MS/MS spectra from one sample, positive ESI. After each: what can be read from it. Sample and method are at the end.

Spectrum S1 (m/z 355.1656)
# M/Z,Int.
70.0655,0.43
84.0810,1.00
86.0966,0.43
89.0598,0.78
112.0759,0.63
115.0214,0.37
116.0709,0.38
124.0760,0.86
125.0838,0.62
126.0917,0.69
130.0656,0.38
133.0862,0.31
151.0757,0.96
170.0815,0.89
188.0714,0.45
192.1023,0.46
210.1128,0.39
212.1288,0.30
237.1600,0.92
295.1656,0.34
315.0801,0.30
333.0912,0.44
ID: Ranked ion formulas (unconfirmed): C20H23N2O4+ 0.76. Top candidate: [M+H]+ of C20H22N2O4. If C20H23N2O4+: assigned ions: 212.1288 C11H18NO3+, 210.1128 C11H16NO3+, 192.1023 C11H14NO2+, 188.0714 C11H10NO2+, 170.0815 C8H12NO3+, 151.0757 C9H11O2+, 130.0656 C9H8N+, 126.0917 C7H12NO+, 124.0760 C7H10NO+, 116.0709 C5H10NO2+, 112.0759 C6H10NO+, 86.0966 C5H12N+, 84.0810 C5H10N+, 70.0655 C4H8N+. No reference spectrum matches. RT 177 s.

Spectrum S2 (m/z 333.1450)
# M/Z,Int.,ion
70.0655,0.07,C4H8N+
84.0810,0.10,C5H10N+
116.0708,0.14,C5H10NO2+
126.0917,0.15,C7H12NO+
133.0652,0.07,C9H9O+
137.0601,0.16,C8H9O2+
161.0601,0.06,C10H9O2+
162.0916,0.23,C10H12NO+
167.0704,0.11,C9H11O3+
180.1022,0.25,C10H14NO2+
189.1028,0.06,C11H13N2O+
208.0972,1.00,C11H14NO3+
209.1010,0.07,
219.1130,0.32,C12H15N2O2+
231.1129,0.12,C13H15N2O2+
243.1382,0.07,C16H19O2+ (CH2N2O3 lost)
273.1226,0.10,
291.1341,0.78,C15H19N2O4+ (C2H2O lost)
292.1381,0.15,
316.1165,0.07,
317.1494,0.09,
333.1452,0.11,C17H21N2O5+ precursor
ID: C17H21N2O5+; most likely C17H20N2O5 as [M+H]+. No structure assigned. This scan alone may not settle the call. RT 180 s.

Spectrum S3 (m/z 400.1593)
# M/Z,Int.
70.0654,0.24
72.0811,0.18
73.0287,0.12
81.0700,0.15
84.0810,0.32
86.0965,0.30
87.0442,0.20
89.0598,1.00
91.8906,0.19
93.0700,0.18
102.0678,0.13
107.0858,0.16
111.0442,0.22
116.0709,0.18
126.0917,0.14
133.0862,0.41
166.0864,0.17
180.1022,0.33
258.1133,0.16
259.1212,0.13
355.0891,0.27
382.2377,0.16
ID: Fragments with one fitting formula: 133.0862 C6H13O3+, 126.0917 C7H12NO+, 116.0709 C5H10NO2+, 111.0442 C6H7O2+, 107.0858 C8H11+, 93.0700 C7H9+, 89.0598 C4H9O2+, 87.0442 C4H7O2+, 86.0965 C5H12N+, 84.0810 C5H10N+, 81.0700 C6H9+, 73.0287 C3H5O2+, 72.0811 C4H10N+, 70.0654 C4H8N+. Commonly read as 133.0862 (polyethylene glycol unit), 89.0598 (polyethylene glycol unit), 86.0965 (leucine or isoleucine immonium), though other structures fit. Ranked ion formulas (unconfirmed): C18H26NO9+ 0.21. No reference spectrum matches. RT 184 s.

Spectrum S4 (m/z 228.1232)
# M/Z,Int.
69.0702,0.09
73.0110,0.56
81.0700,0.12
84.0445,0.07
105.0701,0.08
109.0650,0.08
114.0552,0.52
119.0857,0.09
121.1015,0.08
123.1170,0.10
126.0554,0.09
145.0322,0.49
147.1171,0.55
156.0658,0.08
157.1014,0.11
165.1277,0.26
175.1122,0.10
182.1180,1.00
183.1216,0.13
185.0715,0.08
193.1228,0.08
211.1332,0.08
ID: C11H18NO4+; most likely C11H17NO4 as [M+H]+. No structure assigned. RT 185 s.

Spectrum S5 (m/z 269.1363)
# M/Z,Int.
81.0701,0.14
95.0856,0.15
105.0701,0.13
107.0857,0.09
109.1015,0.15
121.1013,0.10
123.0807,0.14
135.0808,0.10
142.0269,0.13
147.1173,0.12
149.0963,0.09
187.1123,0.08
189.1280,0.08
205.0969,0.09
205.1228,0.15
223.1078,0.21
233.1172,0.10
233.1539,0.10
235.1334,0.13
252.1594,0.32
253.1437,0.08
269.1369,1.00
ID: Fragments with one fitting formula: 109.1015 C8H13+, 107.0857 C8H11+, 105.0701 C8H9+, 95.0856 C7H11+, 81.0701 C6H9+. No confident formula. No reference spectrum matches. RT 187 s.

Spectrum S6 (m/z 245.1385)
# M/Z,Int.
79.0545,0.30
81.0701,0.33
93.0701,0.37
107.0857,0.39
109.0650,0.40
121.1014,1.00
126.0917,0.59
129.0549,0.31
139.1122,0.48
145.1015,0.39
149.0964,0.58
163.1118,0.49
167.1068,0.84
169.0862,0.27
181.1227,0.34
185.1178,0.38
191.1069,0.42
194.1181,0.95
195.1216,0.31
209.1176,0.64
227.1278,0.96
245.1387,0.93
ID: Mass differences fit H2O to 227.1278, 2 H2O to 209.1176, 3 H2O to 191.1069, C2H4O2 to 185.1178. Fragments with one fitting formula: 139.1122 C9H15O+, 129.0549 C6H9O3+, 126.0917 C7H12NO+, 121.1014 C9H13+, 109.0650 C7H9O+, 107.0857 C8H11+, 93.0701 C7H9+, 81.0701 C6H9+, 79.0545 C6H7+. No confident formula. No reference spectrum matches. RT 189 s.

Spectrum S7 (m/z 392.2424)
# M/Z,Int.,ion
57.0704,0.14,C4H9+
71.0859,0.14,C5H11+
81.0700,0.06,C6H9+
84.0810,0.07,C5H10N+
86.0965,0.12,C5H12N+
120.0810,0.12,C8H10N+
121.1011,0.06,C9H13+
125.0964,0.08,C8H13O+
133.0649,0.08,C9H9O+
137.0604,0.08,C8H9O2+
144.1021,0.07,C7H14NO2+
149.0236,1.00,C8H5O3+
150.0268,0.13,
167.0340,0.10,C8H7O4+
180.1021,0.11,C10H14NO2+
217.1227,0.17,C14H17O2+
235.1331,0.13,C14H19O3+
253.1435,0.08,C14H21O4+
267.1340,0.06,
268.1184,0.10,C13H18NO5+
371.0970,0.06,
392.2430,0.95,C22H34NO5+ precursor
ID: Tentative composition C22H34NO5+. This scan alone may not settle the call. RT 190 s.

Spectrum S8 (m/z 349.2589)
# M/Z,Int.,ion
67.0546,0.14,C5H7+
81.0701,0.29,C6H9+
93.0700,0.12,C7H9+
95.0856,0.21,C7H11+
107.0493,1.00,C7H7O+
107.0856,0.15,C8H11+
109.1015,0.11,C8H13+
119.0858,0.09,C9H11+
121.1014,0.19,C9H13+
135.1172,0.21,C10H15+
162.0916,0.09,
165.1025,0.41,
180.1023,0.41,
207.1130,0.11,
224.0921,0.32,
225.1237,0.26,
268.1051,0.09,
277.2165,0.27,C18H29O2+ (H8O4 lost)
295.0957,0.15,
295.2272,0.10,C18H31O3+ (3 H2O lost)
296.1001,0.26,
333.1823,0.16,
ID: Tentative composition C18H37O6+. The call may need more than this one scan. RT 195 s.
Chance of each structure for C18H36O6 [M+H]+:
9,10,12,13-Tetrahydroxyoctadecanoic acid, CCCCCC(O)C(O)CC(O)C(O)CCCCCCCC(=O)O 0.15
none of these 0.85

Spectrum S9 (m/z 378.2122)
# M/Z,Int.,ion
81.0701,0.16,C6H9+
93.0699,0.19,C7H9+
95.0856,0.23,C7H11+
121.1016,0.15,C9H13+
135.0809,0.13,C9H11O+
145.1017,0.20,C11H13+
163.1119,0.41,C11H15O+
173.1327,0.12,C13H17+
180.1024,0.15,C10H14NO2+
181.1226,0.13,C11H17O2+
191.1072,0.54,C12H15O2+
209.1177,0.83,
219.1380,0.13,C14H19O2+
227.1280,1.00,C12H19O4+
237.1492,0.15,C14H21O3+
252.1233,0.25,
254.1026,0.35,
254.1390,0.59,
255.1598,0.19,C14H23O4+
289.1800,0.14,
325.1645,0.16,C17H25O6+ (2 H2O + NH3 lost)
343.1752,0.16,C17H27O7+ (H2O + NH3 lost)
ID: Tentative composition C17H32NO8+. RT 197 s.

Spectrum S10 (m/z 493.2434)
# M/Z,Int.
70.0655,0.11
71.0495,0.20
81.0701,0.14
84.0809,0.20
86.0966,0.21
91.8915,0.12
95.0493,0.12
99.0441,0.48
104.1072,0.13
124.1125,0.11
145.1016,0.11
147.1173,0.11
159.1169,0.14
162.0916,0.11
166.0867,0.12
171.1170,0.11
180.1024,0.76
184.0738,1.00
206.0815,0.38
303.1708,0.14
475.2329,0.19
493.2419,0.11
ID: Mass differences fit H2O to 475.2329. Fragments with one fitting formula: 171.1170 C13H15+, 159.1169 C12H15+, 147.1173 C11H15+, 145.1016 C11H13+, 124.1125 C8H14N+, 104.1072 C5H14NO+, 99.0441 C5H7O2+, 95.0493 C6H7O+, 86.0966 C5H12N+, 84.0809 C5H10N+, 81.0701 C6H9+, 71.0495 C4H7O+, 70.0655 C4H8N+. Commonly read as 84.0809 (lysine or pipecolate immonium), though other structures fit. No confident formula. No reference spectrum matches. RT 198 s.

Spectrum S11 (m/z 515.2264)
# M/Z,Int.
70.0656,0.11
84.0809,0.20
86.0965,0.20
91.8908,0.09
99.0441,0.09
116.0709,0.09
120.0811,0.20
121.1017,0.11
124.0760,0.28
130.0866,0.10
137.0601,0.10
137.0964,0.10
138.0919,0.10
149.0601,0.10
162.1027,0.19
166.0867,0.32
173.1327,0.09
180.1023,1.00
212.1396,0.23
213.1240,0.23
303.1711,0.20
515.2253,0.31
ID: Fragments with one fitting formula: 173.1327 C13H17+, 166.0867 C9H12NO2+, 162.1027 C9H12N3+, 138.0919 C8H12NO+, 137.0964 C9H13O+, 137.0601 C8H9O2+, 130.0866 C6H12NO2+, 124.0760 C7H10NO+, 121.1017 C9H13+, 120.0811 C8H10N+, 116.0709 C5H10NO2+, 99.0441 C5H7O2+, 86.0965 C5H12N+, 84.0809 C5H10N+, 70.0656 C4H8N+. Commonly read as 120.0811 (phenylalanine immonium), 86.0965 (leucine or isoleucine immonium), 84.0809 (lysine or pipecolate immonium), though other structures fit. No confident formula. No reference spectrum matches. RT 198 s.

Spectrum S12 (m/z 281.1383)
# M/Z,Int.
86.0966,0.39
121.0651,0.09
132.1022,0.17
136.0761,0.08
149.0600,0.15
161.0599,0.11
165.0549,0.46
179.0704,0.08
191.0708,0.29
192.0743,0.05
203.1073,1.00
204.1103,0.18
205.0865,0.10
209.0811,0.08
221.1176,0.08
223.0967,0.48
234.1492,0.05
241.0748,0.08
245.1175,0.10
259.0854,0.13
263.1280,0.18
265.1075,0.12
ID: Mass differences fit H2O to 263.1280. Fragments with one fitting formula: 136.0761 C8H10NO+, 132.1022 C6H14NO2+, 121.0651 C8H9O+, 86.0966 C5H12N+. Commonly read as 86.0966 (leucine or isoleucine immonium), though other structures fit. No confident formula. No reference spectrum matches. RT 200 s.

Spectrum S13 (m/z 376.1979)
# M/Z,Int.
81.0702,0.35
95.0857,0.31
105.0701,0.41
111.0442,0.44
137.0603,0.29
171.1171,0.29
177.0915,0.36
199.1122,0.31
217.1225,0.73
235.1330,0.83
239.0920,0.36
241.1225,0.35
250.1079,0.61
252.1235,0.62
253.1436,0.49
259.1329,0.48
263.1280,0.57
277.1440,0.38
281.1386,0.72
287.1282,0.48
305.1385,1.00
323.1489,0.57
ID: Fragments with one fitting formula: 171.1171 C13H15+, 137.0603 C8H9O2+, 111.0442 C6H7O2+, 105.0701 C8H9+, 95.0857 C7H11+, 81.0702 C6H9+. Ranked ion formulas (unconfirmed): C17H30NO8+ 0.15. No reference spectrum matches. RT 205 s.

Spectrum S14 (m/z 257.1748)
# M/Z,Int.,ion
62.0605,0.43,
67.0547,0.11,C5H7+
81.0701,0.18,C6H9+
95.0856,0.19,C7H11+
97.0649,0.20,C6H9O+
113.0600,0.29,C6H9O2+
121.1015,0.13,C9H13+
123.0805,0.13,C8H11O+
125.0600,0.14,C7H9O2+
127.1122,0.12,C8H15O+
137.0966,0.12,C9H13O+
161.1326,0.15,C12H17+ (C2H8O4 lost)
167.0858,0.58,
168.0891,0.25,
193.1593,0.85,C13H21O+ (CH2O2 + H2O lost)
194.1624,0.12,
203.1434,0.15,C14H19O+ (3 H2O lost)
221.1539,1.00,C14H21O2+ (2 H2O lost)
222.1575,0.14,
238.1804,0.46,
239.1644,0.31,C14H23O3+ (H2O lost)
239.1839,0.18,
ID: C14H25O4+; most likely C14H24O4 as [M+H]+. No structure assigned. RT 206 s.

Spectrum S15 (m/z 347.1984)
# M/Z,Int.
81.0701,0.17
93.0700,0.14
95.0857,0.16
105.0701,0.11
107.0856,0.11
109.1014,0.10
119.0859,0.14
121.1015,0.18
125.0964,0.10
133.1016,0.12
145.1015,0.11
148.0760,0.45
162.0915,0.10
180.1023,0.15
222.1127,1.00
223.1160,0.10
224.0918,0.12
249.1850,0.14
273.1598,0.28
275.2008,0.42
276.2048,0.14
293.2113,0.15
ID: Fragments with one fitting formula: 145.1015 C11H13+, 133.1016 C10H13+, 125.0964 C8H13O+, 121.1015 C9H13+, 119.0859 C9H11+, 109.1014 C8H13+, 107.0856 C8H11+, 105.0701 C8H9+, 95.0857 C7H11+, 93.0700 C7H9+, 81.0701 C6H9+. No confident formula. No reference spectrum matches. RT 208 s.

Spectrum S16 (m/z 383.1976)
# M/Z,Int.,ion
59.0497,0.04,C3H7O+
69.0703,0.03,
81.0702,0.04,
93.0702,0.03,
95.0858,0.04,C7H11+
97.1015,0.03,
109.1016,0.03,
119.0860,0.03,
133.1018,0.03,
139.1121,0.05,C9H15O+
183.1388,0.03,
216.1024,0.04,C13H14NO2+
236.0597,0.14,
254.0702,0.11,
258.1125,0.30,C15H16NO3+
259.1206,1.00,C15H17NO3+•
260.1245,0.16,
289.2010,0.07,
331.1913,0.03,
343.1332,0.09,
361.1439,0.12,
383.1958,0.16,C22H27N2O4+ precursor
ID: Tentative composition C22H27N2O4+. RT 214 s.

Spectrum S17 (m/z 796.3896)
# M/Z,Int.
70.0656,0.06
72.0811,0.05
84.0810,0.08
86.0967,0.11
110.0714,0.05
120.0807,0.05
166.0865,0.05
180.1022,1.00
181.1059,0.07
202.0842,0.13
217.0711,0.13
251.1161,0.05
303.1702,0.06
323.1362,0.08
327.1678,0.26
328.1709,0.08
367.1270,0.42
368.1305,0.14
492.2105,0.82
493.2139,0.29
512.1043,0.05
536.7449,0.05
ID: Fragments with one fitting formula: 110.0714 C5H8N3+, 86.0967 C5H12N+, 84.0810 C5H10N+, 70.0656 C4H8N+. No confident formula. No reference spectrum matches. RT 215 s.

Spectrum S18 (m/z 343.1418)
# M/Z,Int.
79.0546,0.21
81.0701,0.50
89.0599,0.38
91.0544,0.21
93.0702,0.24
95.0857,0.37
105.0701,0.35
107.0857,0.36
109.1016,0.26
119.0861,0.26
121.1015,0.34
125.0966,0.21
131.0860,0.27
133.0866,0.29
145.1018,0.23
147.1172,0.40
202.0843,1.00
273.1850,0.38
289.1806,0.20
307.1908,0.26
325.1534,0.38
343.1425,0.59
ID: Fragments with one fitting formula: 147.1172 C11H15+, 145.1018 C11H13+, 133.0866 C6H13O3+, 131.0860 C10H11+, 125.0966 C8H13O+, 121.1015 C9H13+, 119.0861 C9H11+, 109.1016 C8H13+, 107.0857 C8H11+, 105.0701 C8H9+, 95.0857 C7H11+, 93.0702 C7H9+, 91.0544 C7H7+, 89.0599 C4H9O2+, 81.0701 C6H9+, 79.0546 C6H7+. Commonly read as 133.0866 (polyethylene glycol unit), 91.0544 (benzyl or tropylium), 89.0599 (polyethylene glycol unit), though other structures fit. No confident formula. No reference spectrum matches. RT 216 s.

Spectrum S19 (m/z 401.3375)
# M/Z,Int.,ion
55.0548,0.20,C4H7+
72.0811,0.72,C4H10N+
81.0701,0.22,C6H9+
83.0857,0.15,C6H11+
93.0700,0.21,C7H9+
95.0856,0.35,C7H11+
107.0858,0.18,C8H11+
109.1013,0.15,C8H13+
119.0858,0.15,C9H11+
121.1015,0.22,C9H13+
126.0918,0.16,C7H12NO+
133.1017,0.14,C10H13+
149.0966,0.15,C10H13O+
200.1074,0.15,
260.1284,0.34,
276.1232,0.15,
348.2897,0.19,C22H38NO2+ (2 H2O + NH3 lost)
349.2014,0.13,
365.3168,0.13,C22H41N2O2+ (2 H2O lost)
366.3009,0.26,C22H40NO3+ (H2O + NH3 lost)
383.3264,0.21,C22H43N2O3+ (H2O lost)
401.3375,1.00,C22H45N2O4+ precursor
ID: Composition C22H45N2O4+; not identified further. This scan alone may not settle the call. RT 221 s.

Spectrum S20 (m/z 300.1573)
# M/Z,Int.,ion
81.0701,0.21,C6H9+
89.0598,0.32,
93.0700,0.11,C7H9+
95.0857,0.20,C7H11+
107.0856,0.11,C8H11+
109.1013,0.10,C8H13+
131.0859,0.10,C10H11+
133.0862,0.13,
133.1014,0.12,C10H13+
145.1014,0.14,C11H13+
147.1170,0.09,C11H15+
159.1170,0.12,C12H15+
180.1021,0.09,C10H14NO2+
187.1484,0.14,C14H19+
242.1414,0.09,
247.1694,0.20,C16H23O2+ (NNaO lost)
257.1652,0.11,
259.1443,0.11,
265.1799,0.12,
273.1600,0.71,
283.1754,0.13,
300.1572,1.00,C16H23NNaO3+ precursor
ID: Composition C16H23NNaO3+; not identified further. This ion alone may not settle the call. RT 221 s.

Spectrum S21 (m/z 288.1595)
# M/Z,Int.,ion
67.0546,0.11,C5H7+
72.0811,0.23,C4H10N+
81.0701,0.12,C6H9+
90.9768,0.15,
93.0700,0.14,C7H9+
95.0856,0.15,C7H11+
98.0601,0.30,C5H8NO+
99.0441,0.07,C5H7O2+
119.0859,0.09,C9H11+
121.1014,0.11,C9H13+
123.0443,0.18,C7H7O2+
133.1012,0.08,C10H13+
135.1173,0.11,C10H15+
147.1171,0.09,C11H15+
149.1328,0.09,C11H17+
159.1169,0.08,C12H15+
165.1151,0.15,C10H15NO+•
177.1278,0.07,C12H17O+
195.1386,0.11,C12H19O2+ (C5H3NO lost)
235.1699,0.18,
237.1490,0.10,
288.1596,1.00,C17H22NO3+ precursor
ID: C17H22NO3+; most likely C17H21NO3 as [M+H]+. No structure assigned. RT 224 s.
Chance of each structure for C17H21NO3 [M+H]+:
O=C(C=CC=CCCc1ccc(O)c(O)c1)N1CCCC1 (in silico) 0.11
none of these 0.89

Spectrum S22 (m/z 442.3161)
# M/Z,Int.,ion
72.0811,0.12,
81.0701,0.21,C6H9+
93.0700,0.08,C7H9+
95.0856,0.14,C7H11+
99.0806,0.14,C6H11O+
105.0700,0.07,C8H9+
107.0856,0.11,C8H11+
109.1015,0.07,C8H13+
121.1015,0.11,C9H13+
131.0858,0.10,C10H11+
133.1015,0.10,C10H13+
137.0602,0.56,C8H9O2+
149.0964,0.08,C10H13O+
159.1170,0.07,C12H15+
264.1470,0.07,
301.1546,0.08,
317.1498,1.00,
318.1530,0.20,
353.2477,0.19,C24H33O2+ (H11NO4 lost)
354.2514,0.07,
371.2585,0.21,C24H35O3+ (H9NO3 lost)
389.2689,0.21,C24H37O4+ (2 H2O + NH3 lost)
ID: C24H44NO6+; most likely C24H40O6 as [M+NH4]+. No structure assigned. Likely class: Steroids and steroid derivatives. This scan alone may not settle the call. RT 226 s.
Chance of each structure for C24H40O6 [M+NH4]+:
CC(CCC(=O)O)C1CCC2C3C(O)CC4(O)CC(O)CCC4(C)C3CC(O)C12C 0.07
CC(CCC(=O)O)C1CCC2C3CCC4CC(O)(O)C(O)(O)CC4(C)C3CCC12C 0.03
none of these 0.90

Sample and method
Source: Homo sapiens
Acquired on: Q Exactive
Preparation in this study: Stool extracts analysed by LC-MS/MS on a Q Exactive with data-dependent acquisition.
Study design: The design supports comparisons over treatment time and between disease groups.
Time: week 2
Clinical group: ulcerative colitis
Material: feces
Data set: Untargeted Metabolomics Samples UCSD
